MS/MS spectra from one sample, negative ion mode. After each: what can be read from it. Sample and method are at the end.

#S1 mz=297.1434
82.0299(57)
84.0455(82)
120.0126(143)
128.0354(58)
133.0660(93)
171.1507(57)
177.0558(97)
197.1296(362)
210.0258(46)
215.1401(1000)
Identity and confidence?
Fragments with one fitting formula: 171.1507 C9H19N2O-, 128.0354 C5H6NO3-, 84.0455 C4H6NO-, 82.0299 C4H4NO-. CE 27.5.

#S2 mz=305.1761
57.0345(71) (C3H5O-)
59.0137(45) (C2H3O2-)
93.0710(48) (C7H9-)
97.0660(73) (C6H9O-)
125.0973(165) (C8H13O- (loss of C10H12O3))
133.0659(44) (C9H9O- (loss of C9H16O3))
135.0817(1000) (C9H11O- (loss of C9H14O3))
136.0851(43)
185.1185(247) (C10H17O3- (loss of C8H8O))
211.1336(43) (C12H19O3- (loss of C6H6O))
243.1753(123) (C17H23O- (loss of CH2O3))
247.1337(63) (C15H19O3- (loss of C3H6O))
249.1491(141) (C15H21O3- (loss of C3H4O))
261.1495(46) (C16H21O3- (loss of C2H4O))
263.1646(70)
287.1656(269) (C18H23O3- (loss of H2O))
305.1758(826) (precursor)
Best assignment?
Tentatively CC=C1C(=O)C=CC1CCC(=O)CCCCCCCC(=O)O or a related isomer (C18H26O4, [M-H]-). CE 27.5.
Chance of each structure for C18H26O4 [M-H]-: CC=C1C(=O)C=CC1CCC(=O)CCCCCCCC(=O)O 6%; none of these 94%

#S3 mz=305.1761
71.0502(70) (C4H7O-)
79.0553(125) (C6H7-)
97.0660(131) (C6H9O-)
106.0425(93)
120.0583(54)
123.0818(67) (C8H11O- (loss of C10H14O3))
125.0973(181) (C8H13O- (loss of C10H12O3))
135.0817(1000) (C9H11O- (loss of C9H14O3))
205.1598(53) (C14H21O- (loss of C4H4O3))
249.1497(463) (C15H21O3- (loss of C3H4O))
287.1651(109) (C18H23O3- (loss of H2O))
305.1760(713) (precursor)
What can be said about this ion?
A weak lead: FA 18:5;O2, C18H26O4, [M-H]-. CE 27.5.

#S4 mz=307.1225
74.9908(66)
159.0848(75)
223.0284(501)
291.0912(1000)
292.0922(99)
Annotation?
Ranked ion formulas (unconfirmed): C13H23O6S- (score 0.79, explains 83%). If right, neutral C13H24O6S, [M-H]-. Under C13H23O6S-: fragment formulas: 291.0912 C12H19O6S-, 223.0284 C7H11O6S-, 159.0848 C8H15OS-, 74.9908 C2H3OS-. CE 27.5.

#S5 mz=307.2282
57.0344(10) (C3H5O-)
97.0657(9) (C6H9O-)
123.0817(7) (C8H11O- (loss of C11H20O2))
125.0974(33) (C8H13O- (loss of C11H18O2))
135.0454(17) (C8H7O2- (loss of C11H24O))
141.1284(9) (C9H17O- (loss of C10H14O2))
163.1128(9) (C11H15O- (loss of C8H16O2))
178.2240(5)
179.0352(20)
185.1184(71) (C10H17O3- (loss of C9H14))
197.1187(16) (C11H17O3- (loss of C8H14))
258.8530(5)
263.2385(7) (C18H31O- (loss of CO2))
291.0905(13)
307.2281(1000) (precursor)
What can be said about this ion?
A weak lead: FA 19:3;O, C19H32O3, [M-H]-. CE 27.5.

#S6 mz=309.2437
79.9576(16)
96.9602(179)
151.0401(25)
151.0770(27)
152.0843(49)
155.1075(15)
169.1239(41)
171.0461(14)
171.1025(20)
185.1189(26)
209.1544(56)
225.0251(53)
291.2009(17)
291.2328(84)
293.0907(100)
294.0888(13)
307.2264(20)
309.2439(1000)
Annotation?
Ion formula probably C19H33O3-. CE 27.5.

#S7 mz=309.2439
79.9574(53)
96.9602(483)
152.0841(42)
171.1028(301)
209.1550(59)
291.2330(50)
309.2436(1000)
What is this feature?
Ion formula C19H33O3-; adduct and structure open. CE 27.5.

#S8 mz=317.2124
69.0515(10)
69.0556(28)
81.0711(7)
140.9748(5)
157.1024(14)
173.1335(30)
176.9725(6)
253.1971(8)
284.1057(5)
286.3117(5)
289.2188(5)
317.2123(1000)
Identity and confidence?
Ion formula C20H29O3-; adduct and structure open. CE 27.5.

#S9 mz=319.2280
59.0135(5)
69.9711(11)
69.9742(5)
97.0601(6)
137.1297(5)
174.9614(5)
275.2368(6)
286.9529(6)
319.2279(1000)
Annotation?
Ion formula C20H31O3-; adduct and structure open. CE 27.5.

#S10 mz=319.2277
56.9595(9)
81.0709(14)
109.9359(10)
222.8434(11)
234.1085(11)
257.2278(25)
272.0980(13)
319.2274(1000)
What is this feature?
Ion formula C20H31O3-; adduct and structure open. CE 27.5.

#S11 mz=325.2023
83.0503(129) (C5H7O-)
84.0216(161)
95.0502(123) (C6H7O-)
97.0659(127) (C6H9O-)
125.0976(130) (C8H13O-)
135.0819(137) (C9H11O- (loss of C9H18O4))
153.0920(277) (C9H13O2- (loss of C9H16O3))
171.1028(806) (C9H15O3- (loss of C9H14O2))
185.1189(141) (C10H17O3- (loss of C8H12O2))
193.1234(130) (C12H17O2- (loss of C6H12O3))
197.1186(131) (C11H17O3- (loss of C7H12O2))
201.1133(108) (C10H17O4- (loss of C8H12O))
209.1185(710) (C12H17O3- (loss of C6H12O2))
211.1337(139) (C12H19O3- (loss of C6H10O2))
249.1501(96) (C15H21O3- (loss of C3H8O2))
289.1810(167) (C18H25O3- (loss of 2 H2O))
307.1920(559) (C18H27O4- (loss of H2O))
325.2023(1000) (precursor)
Identity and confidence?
A weak lead: FA 18:3;O3, C18H30O5, [M-H]-. CE 27.5.

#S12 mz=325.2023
57.0345(129) (C3H5O-)
59.0138(51) (C2H3O2-)
71.0502(84) (C4H7O-)
83.0502(60) (C5H7O-)
109.0660(221) (C7H9O-)
111.0816(60) (C7H11O-)
125.0977(81) (C8H13O-)
169.1235(48) (C10H17O2- (loss of C8H12O3))
171.1026(56) (C9H15O3- (loss of C9H14O2))
197.1185(351) (C11H17O3- (loss of C7H12O2))
201.1134(288) (C10H17O4- (loss of C8H12O))
211.1339(330) (C12H19O3- (loss of C6H10O2))
213.1134(187) (C11H17O4- (loss of C7H12O))
235.1340(56) (C14H19O3- (loss of C4H10O2))
237.1496(327) (C14H21O3- (loss of C4H8O2))
289.1808(241) (C18H25O3- (loss of 2 H2O))
307.1920(149) (C18H27O4- (loss of H2O))
325.2020(1000) (precursor)
What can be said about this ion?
A weak lead: FA 18:3;O3, C18H30O5, [M-H]-. CE 27.5.

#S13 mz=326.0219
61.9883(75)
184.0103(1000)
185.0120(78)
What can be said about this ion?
Ranked ion formulas (unconfirmed): C8H13N3O7PS- (score 0.11, explains 92%). CE 27.5.

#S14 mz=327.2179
155.1443(47) (C10H19O- (loss of C8H12O4))
171.1030(69) (C9H15O3- (loss of C9H16O2))
183.1394(62) (C11H19O2- (loss of C7H12O3))
199.1343(67) (C11H19O3- (loss of C7H12O2))
211.1344(67) (C12H19O3- (loss of C6H12O2))
229.1446(1000) (C12H21O4- (loss of C6H10O))
230.1477(56)
309.2073(72) (C18H29O4- (loss of H2O))
327.2178(233) (precursor)
What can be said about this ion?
Likely formula C18H32O5 ([M-H]-, ion C18H31O5-). Likely class: Fatty Acyls. CE 27.5.

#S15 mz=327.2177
59.0138(35) (C2H3O2-)
107.0868(34) (C8H11-)
125.0974(58) (C8H13O-)
127.1128(91) (C8H15O-)
155.1077(43) (C9H15O2- (loss of C9H16O3))
165.0921(47) (C10H13O2- (loss of C8H18O3))
171.1028(124) (C9H15O3- (loss of C9H16O2))
199.0974(31) (C10H15O4- (loss of C8H16O))
201.1134(683) (C10H17O4- (loss of C8H14O))
202.1164(40)
291.1966(36) (C18H27O3- (loss of 2 H2O))
297.0402(28)
309.2075(52) (C18H29O4- (loss of H2O))
327.2180(1000) (precursor)
What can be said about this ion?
A weak lead: FA 18:2;O3, C18H32O5, [M-H]-. CE 27.5.

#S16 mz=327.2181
59.0137(59) (C2H3O2-)
97.0657(40) (C6H9O-)
111.0818(49) (C7H11O-)
137.0973(73) (C9H13O- (loss of C9H18O4))
160.0156(41)
168.9143(92)
171.1026(237) (C9H15O3- (loss of C9H16O2))
174.1955(32)
197.1180(407) (C11H17O3- (loss of C7H14O2))
199.1336(73) (C11H19O3- (loss of C7H12O2))
201.1146(53)
297.0400(81)
309.2063(43)
327.2180(1000) (precursor)
What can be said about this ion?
A weak lead: FA 18:2;O3, C18H32O5, [M-H]-. CE 27.5.

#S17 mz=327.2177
57.0346(46) (C3H5O-)
69.0346(53) (C4H5O-)
85.0296(244) (C4H5O2-)
97.0295(30) (C5H5O2-)
119.0869(25) (C9H11-)
137.0976(63) (C9H13O- (loss of C9H18O4))
171.1028(521) (C9H15O3- (loss of C9H16O2))
201.1134(26) (C10H17O4- (loss of C8H14O))
211.1341(76) (C12H19O3- (loss of C6H12O2))
229.1433(42)
327.2180(1000) (precursor)
What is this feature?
A weak lead: FA 18:2;O3, C18H32O5, [M-H]-. CE 27.5.

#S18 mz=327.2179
85.0295(48) (C4H5O2-)
125.0972(54) (C8H13O-)
127.1128(47) (C8H15O-)
155.1080(126) (C9H15O2- (loss of C9H16O3))
171.1028(1000) (C9H15O3- (loss of C9H16O2))
172.1058(47)
201.1129(42) (C10H17O4- (loss of C8H14O))
211.1341(47) (C12H19O3- (loss of C6H12O2))
231.1025(69)
297.0415(42)
327.2175(557) (precursor)
Best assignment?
A weak lead: FA 18:2;O3, C18H32O5, [M-H]-. CE 27.5.

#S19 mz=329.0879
59.0138(1000) (C2H3O2-)
71.0139(488) (C3H3O2-)
83.0503(146) (C5H7O-)
85.0296(136) (C4H5O2-)
89.0245(386) (C3H5O3-)
101.0245(233) (C4H5O3-)
113.0245(167) (C5H5O3-)
119.0356(70) (C4H7O4-)
121.0661(139) (C8H9O-)
123.0454(297) (C7H7O2-)
149.0609(322) (C9H9O2- (loss of C5H8O7))
152.0117(101) (C7H4O4-•)
166.0275(101) (C8H6O4-•)
167.0351(759) (C8H7O4- (loss of C6H10O5))
167.0714(191) (C9H11O3- (loss of C5H6O6))
181.0511(121) (C9H9O4- (loss of C5H8O5))
209.0456(542) (C10H9O5- (loss of C4H8O4))
329.0876(239) (precursor)
What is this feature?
Tentatively COc1cc(C(=O)OCC2OC(O)C(O)C(O)C2O)ccc1O or a related isomer (C14H18O9, [M-H]-). CE 27.5.
Chance of each structure for C14H18O9 [M-H]-: COc1cc(C(=O)OCC2OC(O)C(O)C(O)C2O)ccc1O 32%; none of these 68%

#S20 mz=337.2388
57.0345(8) (C3H5O-)
247.2074(12) (C17H27O- (loss of C3H6O3))
291.1968(11) (C18H27O3- (loss of C2H6O))
337.2388(1000) (precursor)
Best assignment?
Likely formula C20H34O4 ([M-H]-, ion C20H33O4-). CE 27.5.

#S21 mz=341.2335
59.0137(12) (C2H3O2-)
69.0345(36) (C4H5O-)
83.0503(15) (C5H7O-)
84.0215(20)
97.0659(124) (C6H9O-)
125.0974(17) (C8H13O-)
137.0973(17) (C9H13O-)
161.0242(21)
171.1028(65) (C9H15O3- (loss of C10H18O2))
175.1133(17) (C12H15O- (loss of C7H18O4))
185.1180(12) (C10H17O3- (loss of C9H16O2))
193.1234(175) (C12H17O2- (loss of C7H16O3))
211.1348(60) (C12H19O3- (loss of C7H14O2))
225.1498(249) (C13H21O3- (loss of C6H12O2))
226.1529(17)
243.1600(107) (C13H23O4- (loss of C6H10O))
291.1978(12) (C18H27O3- (loss of CH6O2))
341.2334(1000) (precursor)
What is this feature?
A weak lead: FA 18:2;O3 methyl ester, C19H34O5, [M-H]-. CE 27.5.

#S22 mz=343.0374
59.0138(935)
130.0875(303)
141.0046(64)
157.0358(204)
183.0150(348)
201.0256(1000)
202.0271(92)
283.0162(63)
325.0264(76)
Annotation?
Fragments with one fitting formula: 130.0875 C6H12NO2-, 59.0138 C2H3O2-. CE 27.5.

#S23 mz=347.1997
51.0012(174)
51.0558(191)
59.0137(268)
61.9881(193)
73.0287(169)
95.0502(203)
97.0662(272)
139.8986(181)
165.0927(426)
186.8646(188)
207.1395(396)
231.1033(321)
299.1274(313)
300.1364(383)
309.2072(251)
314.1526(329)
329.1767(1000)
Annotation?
Fragments with one fitting formula: 165.0927 C10H13O2-, 97.0662 C6H9O-, 95.0502 C6H7O-, 59.0137 C2H3O2-. CE 27.5.

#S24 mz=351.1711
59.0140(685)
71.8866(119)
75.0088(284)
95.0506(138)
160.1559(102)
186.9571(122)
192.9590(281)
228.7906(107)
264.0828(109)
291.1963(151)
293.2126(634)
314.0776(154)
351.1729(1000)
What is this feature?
Fragments with one fitting formula: 95.0506 C6H7O-, 75.0088 C2H3O3-, 59.0140 C2H3O2-. CE 27.5.

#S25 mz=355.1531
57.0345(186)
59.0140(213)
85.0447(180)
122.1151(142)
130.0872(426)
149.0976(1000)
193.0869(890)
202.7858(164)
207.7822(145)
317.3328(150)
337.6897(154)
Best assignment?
Fragments with one fitting formula: 149.0976 C10H13O-, 130.0872 C6H12NO2-, 59.0140 C2H3O2-, 57.0345 C3H5O-. CE 27.5.

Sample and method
Source given for the study: Leonurus japonicus
Instrument: Q Exactive
Study: Reference metabolome of Leonurus japonicus, several tissues, redundant spectra removed
